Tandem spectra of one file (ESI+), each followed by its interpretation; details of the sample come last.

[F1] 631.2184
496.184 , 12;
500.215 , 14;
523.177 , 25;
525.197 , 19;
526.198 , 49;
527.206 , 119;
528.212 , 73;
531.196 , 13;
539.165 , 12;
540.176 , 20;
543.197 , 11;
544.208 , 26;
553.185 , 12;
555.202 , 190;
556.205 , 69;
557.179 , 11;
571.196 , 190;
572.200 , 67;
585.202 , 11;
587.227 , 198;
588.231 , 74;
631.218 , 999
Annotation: Likely formula C36H30N4O7 ([M+H]+, ion C36H31N4O7+). Confidence 0.81. Retention time: 10.6 min.
Possible structures for C36H30N4O7 [M+H]+ (probability): C=CC1=C(C(=O)OC)c2cc3[nH]c(cc4nc(c5c6[nH]c(cc1n2)c(C)c6C(=O)C5C(=O)OC)C(C=CC(=O)O)=C4C)c(C)c3C=C (22%) | other (78%)
Peak assignments: 496.184 C29H26N3O5+ | 523.177 C35H25NO4+• | 540.176 C30H26N3O7+ | 553.185 C34H25N4O4+ | 555.202 C34H27N4O4+ | 557.179 C33H25N4O5+ | 571.196 C34H27N4O5+ | 587.227 C35H31N4O5+ | 631.218 C36H31N4O7+ (precursor)

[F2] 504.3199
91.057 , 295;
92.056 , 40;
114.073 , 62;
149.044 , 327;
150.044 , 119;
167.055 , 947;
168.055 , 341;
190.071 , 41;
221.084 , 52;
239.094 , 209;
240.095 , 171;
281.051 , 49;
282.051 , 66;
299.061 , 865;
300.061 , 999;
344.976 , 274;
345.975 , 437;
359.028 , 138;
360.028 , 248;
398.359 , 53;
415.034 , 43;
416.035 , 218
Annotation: Likely siloxane background ion. Confidence 0.95. Retention time: 10.7 min.

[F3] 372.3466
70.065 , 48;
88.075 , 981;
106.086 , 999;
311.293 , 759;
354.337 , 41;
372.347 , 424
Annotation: Likely N,N-bis(2-hydroxyethyl)octadecanamide, CCCCCCCCCCCCCCCCCC(=O)N(CCO)CCO or a close isomer (C22H45NO3, [M+H]+). Likely class: Fatty Acyls. Confidence 0.77. Retention time: 10.7 min.
Possible structures for C22H45NO3 [M+H]+ (probability): N,N-bis(2-hydroxyethyl)octadecanamide, CCCCCCCCCCCCCCCCCC(=O)N(CCO)CCO (77%) | other (23%)
Peak assignments: 70.065 C4H8N+ | 88.075 C4H10NO+ | 106.086 C4H12NO2+ | 311.293 C20H39O2+ | 372.347 C22H46NO3+ (precursor)

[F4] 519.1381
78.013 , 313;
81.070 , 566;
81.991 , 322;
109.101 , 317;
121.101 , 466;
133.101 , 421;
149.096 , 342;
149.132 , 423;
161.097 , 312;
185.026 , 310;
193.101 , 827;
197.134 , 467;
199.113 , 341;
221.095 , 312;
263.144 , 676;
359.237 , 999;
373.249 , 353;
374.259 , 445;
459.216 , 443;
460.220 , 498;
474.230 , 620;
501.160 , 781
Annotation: Likely siloxane background ion. A better scan would help confirm this. Confidence 0.93. Retention time: 10.7 min.

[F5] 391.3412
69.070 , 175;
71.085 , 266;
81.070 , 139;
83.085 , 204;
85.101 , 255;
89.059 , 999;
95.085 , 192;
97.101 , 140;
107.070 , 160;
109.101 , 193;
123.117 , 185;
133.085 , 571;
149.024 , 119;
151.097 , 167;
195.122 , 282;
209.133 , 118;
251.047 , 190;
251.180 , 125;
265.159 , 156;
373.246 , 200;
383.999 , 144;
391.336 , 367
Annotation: Ion formula probably C22H47O5+. Confidence 0.58. Retention time: 10.7 min.
Possible structures for C22H46O5 [M+H]+ (probability): 2-[2-[2-(2-tetradecoxyethoxy)ethoxy]ethoxy]ethanol, CCCCCCCCCCCCCCOCCOCCOCCOCCO (38%) | 2-[2-[2-(2-tetradecan-6-yloxyethoxy)ethoxy]ethoxy]ethanol, CCCCCCCCC(CCCCC)OCCOCCOCCOCCO (4%) | other (58%)
Peak assignments: 69.070 C5H9+ | 71.085 C5H11+ | 81.070 C6H9+ | 83.085 C6H11+ | 85.101 C6H13+ | 95.085 C7H11+ | 97.101 C7H13+ | 107.070 C4H11O3+ | 109.101 C8H13+ | 123.117 C9H15+ | 195.122 C8H19O5+

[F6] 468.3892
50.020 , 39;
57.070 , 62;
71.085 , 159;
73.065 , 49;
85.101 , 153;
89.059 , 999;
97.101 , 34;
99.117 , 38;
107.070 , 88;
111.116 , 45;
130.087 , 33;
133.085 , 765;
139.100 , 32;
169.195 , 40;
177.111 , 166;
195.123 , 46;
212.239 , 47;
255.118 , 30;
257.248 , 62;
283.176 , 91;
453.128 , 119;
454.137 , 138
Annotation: [M+NH4]+ of C24H50O7; a weak lead is Hexaethylene glycol monododecyl ether, CCCCCCCCCCCCOCCOCCOCCOCCOCCOCCO or something close to it. Confidence 0.54. Retention time: 10.8 min.
Possible structures for C24H50O7 [M+NH4]+ (probability): Hexaethylene glycol monododecyl ether, CCCCCCCCCCCCOCCOCCOCCOCCOCCOCCO (54%) | other (46%)
Peak assignments: 57.070 C4H9+ | 71.085 C5H11+ | 73.065 C4H9O+ | 85.101 C6H13+ | 107.070 C4H11O3+ | 111.116 C8H15+

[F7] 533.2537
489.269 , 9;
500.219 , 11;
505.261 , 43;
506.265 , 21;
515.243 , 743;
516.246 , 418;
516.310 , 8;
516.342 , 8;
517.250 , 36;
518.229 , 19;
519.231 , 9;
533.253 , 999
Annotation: Ion formula probably C33H33N4O3+. Confidence 0.60. Retention time: 10.8 min.
Peak assignments: 515.243 C33H31N4O2+ | 533.253 C33H33N4O3+ (precursor)

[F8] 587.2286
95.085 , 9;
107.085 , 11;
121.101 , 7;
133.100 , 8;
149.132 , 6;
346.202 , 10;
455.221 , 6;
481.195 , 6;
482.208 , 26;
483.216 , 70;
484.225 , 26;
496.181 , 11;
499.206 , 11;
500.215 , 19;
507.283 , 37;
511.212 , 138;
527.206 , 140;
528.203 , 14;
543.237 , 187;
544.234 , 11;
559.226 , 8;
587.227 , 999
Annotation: Ion formula probably C35H31N4O5+. Confidence 0.61. Retention time: 10.9 min.
Possible structures for C35H30N4O5 [M+H]+ (probability): C=CC1=C(C)c2cc3[nH]c(cc4nc(c5c6[nH]c(cc1n2)c(C)c6C(O)=C5C(=O)OC)C(C=CC(=O)O)=C4C)c(C)c3C=C (44%) | C=CC1=C(C)c2cc3[nH]c(cc4nc(c5c6[nH]c(cc1n2)c(C)c6C(=O)C5C(=O)OC)C(C=CC1OO1)=C4C)c(C)c3C=C (3%) | other (53%)
Peak assignments: 95.085 C7H11+ | 107.085 C8H11+ | 133.100 C10H13+ | 484.225 C34H30NO2+ | 511.212 C33H27N4O2+ | 527.206 C33H27N4O3+ | 543.237 C34H31N4O3+ | 587.227 C35H31N4O5+ (precursor)

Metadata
Source given for the study: environmental samples
MS platform: LTQ Orbitrap Elite
Preparation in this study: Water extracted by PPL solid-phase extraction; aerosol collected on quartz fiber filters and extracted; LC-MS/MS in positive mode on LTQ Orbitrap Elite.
Extract: PPL solid-phase extraction
Method: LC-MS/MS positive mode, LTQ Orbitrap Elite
Setting: surf zone
Material: seawater or river water
Latitude and longitude as deposited: 32.58 N, 117.13 W
Site: Imperial Beach
Data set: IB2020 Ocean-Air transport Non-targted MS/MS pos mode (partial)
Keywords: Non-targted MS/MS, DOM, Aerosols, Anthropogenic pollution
